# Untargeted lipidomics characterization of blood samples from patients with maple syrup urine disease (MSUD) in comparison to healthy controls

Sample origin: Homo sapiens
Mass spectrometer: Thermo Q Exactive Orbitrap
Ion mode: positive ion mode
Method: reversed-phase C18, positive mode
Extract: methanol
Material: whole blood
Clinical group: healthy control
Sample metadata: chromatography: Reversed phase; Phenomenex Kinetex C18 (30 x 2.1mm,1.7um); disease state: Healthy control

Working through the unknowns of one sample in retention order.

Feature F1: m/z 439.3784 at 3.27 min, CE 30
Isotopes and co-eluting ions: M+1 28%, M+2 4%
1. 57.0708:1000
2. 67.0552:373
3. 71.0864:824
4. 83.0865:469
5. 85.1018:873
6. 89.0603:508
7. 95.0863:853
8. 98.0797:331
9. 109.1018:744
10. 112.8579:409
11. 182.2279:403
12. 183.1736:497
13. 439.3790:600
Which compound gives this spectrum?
Likely formula C27H52O5 ([M+H-H2O]+, ion C27H51O4+). Likely class: Glycerolipids. Estimated probability 0.89.
Fragment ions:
m/z 57.0708 C4H9+
m/z 67.0552 C5H7+
m/z 71.0864 C5H11+
m/z 83.0865 C6H11+
m/z 85.1018 C6H13+
m/z 95.0863 C7H11+
m/z 109.1018 C8H13+
m/z 439.3790 C27H51O4+ precursor

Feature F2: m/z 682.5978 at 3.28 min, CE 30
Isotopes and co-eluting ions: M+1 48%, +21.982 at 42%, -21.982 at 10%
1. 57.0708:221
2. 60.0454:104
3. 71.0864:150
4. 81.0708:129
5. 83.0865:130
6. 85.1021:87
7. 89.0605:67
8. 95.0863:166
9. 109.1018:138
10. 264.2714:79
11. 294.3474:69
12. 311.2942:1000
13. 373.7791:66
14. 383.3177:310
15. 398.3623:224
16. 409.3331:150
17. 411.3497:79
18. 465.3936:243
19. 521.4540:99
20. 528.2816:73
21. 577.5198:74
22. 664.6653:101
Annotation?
Tentative composition C41H80NO6+.

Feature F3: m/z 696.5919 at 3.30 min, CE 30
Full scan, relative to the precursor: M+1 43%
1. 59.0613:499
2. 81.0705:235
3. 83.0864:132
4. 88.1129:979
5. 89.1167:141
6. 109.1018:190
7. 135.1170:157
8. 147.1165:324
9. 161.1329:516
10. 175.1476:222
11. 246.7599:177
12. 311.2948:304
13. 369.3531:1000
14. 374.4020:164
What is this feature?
Tentative composition C45H78NO4+. Estimated probability 0.76.
Fragment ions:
m/z 81.0705 C6H9+
m/z 83.0864 C6H11+
m/z 109.1018 C8H13+
m/z 135.1170 C10H15+
m/z 161.1329 C12H17+
m/z 311.2948 C20H39O2+
m/z 369.3531 C27H45+

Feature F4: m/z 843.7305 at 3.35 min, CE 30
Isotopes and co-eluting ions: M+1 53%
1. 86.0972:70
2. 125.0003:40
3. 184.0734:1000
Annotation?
Likely formula C49H99N2O6P ([M+H]+, ion C49H100N2O6P+). Estimated probability 0.89.
Fragment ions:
m/z 86.0972 C5H12N+
m/z 125.0003 C2H6O4P+
m/z 184.0734 C5H15NO4P+

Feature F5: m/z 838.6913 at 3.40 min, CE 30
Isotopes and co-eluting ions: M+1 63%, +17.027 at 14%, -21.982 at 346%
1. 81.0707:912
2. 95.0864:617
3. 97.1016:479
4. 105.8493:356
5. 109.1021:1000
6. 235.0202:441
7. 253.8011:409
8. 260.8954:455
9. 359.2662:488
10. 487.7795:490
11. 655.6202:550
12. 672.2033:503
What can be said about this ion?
Tentative composition C53H92NO6+. Estimated probability 0.79.
Fragment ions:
m/z 81.0707 C6H9+
m/z 95.0864 C7H11+
m/z 97.1016 C7H13+
m/z 109.1021 C8H13+
m/z 655.6202 C48H79+ loss of C5H13NO6

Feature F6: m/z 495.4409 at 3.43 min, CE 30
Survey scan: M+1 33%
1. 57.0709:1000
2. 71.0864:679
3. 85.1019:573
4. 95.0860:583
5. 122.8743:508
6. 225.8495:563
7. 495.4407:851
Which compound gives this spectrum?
Tentative composition C31H59O4+. Estimated probability 0.54.
Fragment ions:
m/z 57.0709 C4H9+
m/z 71.0864 C5H11+
m/z 85.1019 C6H13+
m/z 95.0860 C7H11+
m/z 495.4407 C31H59O4+ precursor

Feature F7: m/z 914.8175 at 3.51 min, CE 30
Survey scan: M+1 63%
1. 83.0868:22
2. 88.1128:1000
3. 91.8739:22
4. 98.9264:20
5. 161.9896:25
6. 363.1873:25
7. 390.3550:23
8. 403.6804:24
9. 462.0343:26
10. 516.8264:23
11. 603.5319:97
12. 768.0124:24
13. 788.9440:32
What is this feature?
Tentative composition C58H108NO6+. Estimated probability 0.82.

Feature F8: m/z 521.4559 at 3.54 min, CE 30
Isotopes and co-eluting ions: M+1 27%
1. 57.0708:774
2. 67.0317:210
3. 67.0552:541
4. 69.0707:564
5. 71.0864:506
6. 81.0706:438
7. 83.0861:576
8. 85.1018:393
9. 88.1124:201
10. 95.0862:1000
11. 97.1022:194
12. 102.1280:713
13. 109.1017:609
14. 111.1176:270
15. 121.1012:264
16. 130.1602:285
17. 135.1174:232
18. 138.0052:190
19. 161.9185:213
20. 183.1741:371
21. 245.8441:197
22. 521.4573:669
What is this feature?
Likely formula C33H62O5 ([M+H-H2O]+, ion C33H61O4+). Estimated probability 0.87.
Fragment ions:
m/z 57.0708 C4H9+
m/z 67.0552 C5H7+
m/z 69.0707 C5H9+
m/z 71.0864 C5H11+
m/z 81.0706 C6H9+
m/z 83.0861 C6H11+
m/z 85.1018 C6H13+
m/z 95.0862 C7H11+
m/z 97.1022 C7H13+
m/z 109.1017 C8H13+
m/z 111.1176 C8H15+
m/z 121.1012 C9H13+
m/z 135.1174 C10H15+
m/z 521.4573 C33H61O4+ precursor
